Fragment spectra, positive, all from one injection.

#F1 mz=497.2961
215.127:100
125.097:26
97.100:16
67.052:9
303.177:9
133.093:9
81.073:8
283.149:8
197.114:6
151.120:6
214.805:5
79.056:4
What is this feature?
C23H45O11+; most likely C23H44O11 as [M+H]+. No structure assigned. RT = 1102 s.
Structure candidates for C23H44O11 [M+H]+, most likely first: O=C(CCCCCCCC(=O)OCCOCCOCCOCCO)OCCOCCOCCO (in silico) (0.08); O=C(O)CCCCCCCC(=O)OCCOCCOCCOCCOCCOCCOCCO (in silico) (0.05); something else (0.87)
Fragment ions: 97.100: C7H13+; 125.097: C8H13O+; 215.127: C11H19O4+; 303.177: C15H27O6+ (loss of C8H18O5)

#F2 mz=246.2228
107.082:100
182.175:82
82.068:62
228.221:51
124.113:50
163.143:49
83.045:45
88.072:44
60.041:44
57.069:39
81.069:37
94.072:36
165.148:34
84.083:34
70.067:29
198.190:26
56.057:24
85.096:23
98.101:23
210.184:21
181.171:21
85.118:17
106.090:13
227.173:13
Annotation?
Low-mass fragments fit 124.113 C8H14N+, 57.069 C4H9+. Formula: undetermined. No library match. RT = 1232 s

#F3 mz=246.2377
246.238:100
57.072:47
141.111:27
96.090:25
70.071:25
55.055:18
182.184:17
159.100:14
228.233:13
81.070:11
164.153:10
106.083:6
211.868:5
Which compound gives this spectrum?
Formula: undetermined. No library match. RT = 1233 s

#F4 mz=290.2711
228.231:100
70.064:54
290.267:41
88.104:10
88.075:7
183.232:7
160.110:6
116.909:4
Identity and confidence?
Tentatively 2-[decyl-[2-(2-hydroxyethoxy)ethyl]amino]ethanol, CCCCCCCCCCN(CCO)CCOCCO or a related isomer (C16H35NO3, [M+H]+). RT = 1257 s.
Structure candidates for C16H35NO3 [M+H]+, most likely first: 2-[decyl-[2-(2-hydroxyethoxy)ethyl]amino]ethanol, CCCCCCCCCCN(CCO)CCOCCO (0.65); something else (0.35)
Fragment ions: 70.064: C4H8N+; 88.075: C4H10NO+; 228.231: C14H30NO+ (loss of C2H6O2); 290.267: C16H36NO3+ (precursor)

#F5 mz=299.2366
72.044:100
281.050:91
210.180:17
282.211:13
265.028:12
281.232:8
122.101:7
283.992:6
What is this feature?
Best ion formula, uncertain: C16H31N2O3+. A better scan would help confirm this. Much of the strong signal is not assigned to this ion. RT = 1282 s

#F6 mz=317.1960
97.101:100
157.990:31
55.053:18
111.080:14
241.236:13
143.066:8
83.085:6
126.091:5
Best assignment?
Low-mass fragments fit 97.101 C7H13+, 83.085 C6H11+, 55.053 C4H7+. Formula: undetermined. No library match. RT = 1362 s

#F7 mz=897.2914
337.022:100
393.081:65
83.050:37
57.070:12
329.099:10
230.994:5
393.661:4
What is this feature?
Low-mass fragments fit 83.050 C5H7O+, 57.070 C4H9+. Formula: undetermined. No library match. RT = 1372 s

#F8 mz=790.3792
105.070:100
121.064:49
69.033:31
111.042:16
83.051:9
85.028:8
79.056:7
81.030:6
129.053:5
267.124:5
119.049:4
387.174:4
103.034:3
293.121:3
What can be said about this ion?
C44H56NO12+; most likely C22H26O6 as [2M+NH4]+. No structure assigned. This ion alone may not settle the call. RT = 1457 s.
Fragment ions: 69.033: C4H5O+; 85.028: C4H5O2+; 105.070: C8H9+; 119.049: C8H7O+; 121.064: C8H9O+; 129.053: C6H9O3+

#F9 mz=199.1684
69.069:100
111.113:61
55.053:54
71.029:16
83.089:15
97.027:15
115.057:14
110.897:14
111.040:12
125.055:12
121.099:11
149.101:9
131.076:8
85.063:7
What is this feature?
Composition C12H23O2+; not identified further. A better scan would help confirm this. RT = 1508 s

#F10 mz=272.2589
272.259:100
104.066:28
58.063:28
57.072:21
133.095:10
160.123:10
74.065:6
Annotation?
Composition C16H34NO2+; not identified further. A better scan would help confirm this. RT = 1512 s

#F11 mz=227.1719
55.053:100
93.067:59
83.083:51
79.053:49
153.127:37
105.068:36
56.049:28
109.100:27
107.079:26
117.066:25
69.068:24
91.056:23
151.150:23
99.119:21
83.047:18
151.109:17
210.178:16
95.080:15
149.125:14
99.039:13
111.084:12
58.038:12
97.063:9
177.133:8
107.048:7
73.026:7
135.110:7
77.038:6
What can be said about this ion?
Neutral losses: C6H6 to 149.125. Low-mass fragments fit 69.068 C5H9+. Formula: undetermined. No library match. RT = 1521 s

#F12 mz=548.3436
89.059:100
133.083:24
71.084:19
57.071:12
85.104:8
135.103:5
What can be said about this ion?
Low-mass fragments fit 89.059 C4H9O2+, 71.084 C5H11+. Formula: undetermined. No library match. RT = 1564 s

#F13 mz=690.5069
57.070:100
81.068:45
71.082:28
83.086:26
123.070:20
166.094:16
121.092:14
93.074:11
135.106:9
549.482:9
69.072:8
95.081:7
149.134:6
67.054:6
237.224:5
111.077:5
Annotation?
Best ion formula, uncertain: C37H73NO8P+. RT = 1575 s.
Fragment ions: 57.070: C4H9+; 67.054: C5H7+; 81.068: C6H9+; 83.086: C6H11+; 549.482: C35H65O4+ (loss of C2H8NO4P)

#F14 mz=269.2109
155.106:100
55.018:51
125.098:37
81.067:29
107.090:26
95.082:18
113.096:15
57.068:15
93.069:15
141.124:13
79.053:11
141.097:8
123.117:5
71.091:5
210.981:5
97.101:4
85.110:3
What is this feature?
Low-mass fragments fit 123.117 C9H15+, 55.018 C3H3O+. Formula: undetermined. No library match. RT = 1584 s

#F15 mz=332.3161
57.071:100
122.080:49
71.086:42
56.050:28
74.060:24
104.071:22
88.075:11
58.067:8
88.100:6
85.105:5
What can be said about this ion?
Candidate ion formulas, none certain: C19H42NO3+ 0.72. If C19H42NO3+: fragments: 122.080 C4H12NO3+, 104.071 C4H10NO2+, 88.075 C4H10NO+, 74.060 C3H8NO+, 71.086 C5H11+, 57.071 C4H9+, 56.050 C3H6N+. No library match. RT = 1589 s

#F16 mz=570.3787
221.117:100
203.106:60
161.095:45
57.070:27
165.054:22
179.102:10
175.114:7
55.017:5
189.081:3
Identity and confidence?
Low-mass fragments fit 57.070 C4H9+, 55.017 C3H3O+. Formula: undetermined. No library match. RT = 1609 s

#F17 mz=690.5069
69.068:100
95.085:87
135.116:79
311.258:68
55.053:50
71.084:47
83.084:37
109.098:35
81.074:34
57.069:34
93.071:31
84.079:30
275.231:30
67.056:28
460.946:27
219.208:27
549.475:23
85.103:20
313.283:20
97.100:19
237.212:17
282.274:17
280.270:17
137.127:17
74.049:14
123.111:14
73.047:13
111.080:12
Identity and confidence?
C37H73NO8P+; most likely C37H72NO8P as [M+H]+. No structure assigned. RT = 1685 s.
Fragment ions: 55.053: C4H7+; 57.069: C4H9+; 69.068: C5H9+; 71.084: C5H11+; 83.084: C6H11+; 84.079: C5H10N+; 93.071: C7H9+; 95.085: C7H11+; 97.100: C7H13+; 111.080: C7H11O+; 135.116: C10H15+; 311.258: C19H35O3+

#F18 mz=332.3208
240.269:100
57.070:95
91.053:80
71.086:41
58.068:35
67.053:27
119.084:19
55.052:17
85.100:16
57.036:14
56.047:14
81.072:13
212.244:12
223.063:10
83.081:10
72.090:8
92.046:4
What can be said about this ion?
Low-mass fragments fit 85.100 C6H13+, 71.086 C5H11+, 57.070 C4H9+. Formula: undetermined. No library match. RT = 1701 s

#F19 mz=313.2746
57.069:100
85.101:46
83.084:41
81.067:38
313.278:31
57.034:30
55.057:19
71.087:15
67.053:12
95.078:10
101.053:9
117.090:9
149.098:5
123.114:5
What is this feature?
Probably MG 16:0, C19H38O4, as [M+H-H2O]+. RT = 1715 s.
Fragment ions: 57.034: C3H5O+; 57.069: C4H9+; 67.053: C5H7+; 83.084: C6H11+; 85.101: C6H13+; 117.090: C6H13O2+ (loss of C13H24O)

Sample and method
Organism or sample type: Vibrio cholerae
Acquired on: 6530A Q-TOF LC/MS
Study design: Untargeted metabolomics of Vibrio cholerae grown as planktonic cells or biofilm and exposed to a sublethal dose of silver nanoparticles or left unexposed. The design has four groups (growth mode by AgNP exposure) to test whether the metabolic response depends on growth mode.
Medium: Lysogeny Broth
Strain: O1 El Tor A1552 smooth variant
Data set: Vibrio cholerae in planktonic and biofilm growth modes exposed to Ag nanoparticles
Keywords: vibrio cholerae, silver nanoparticles, planktonic, biofilm
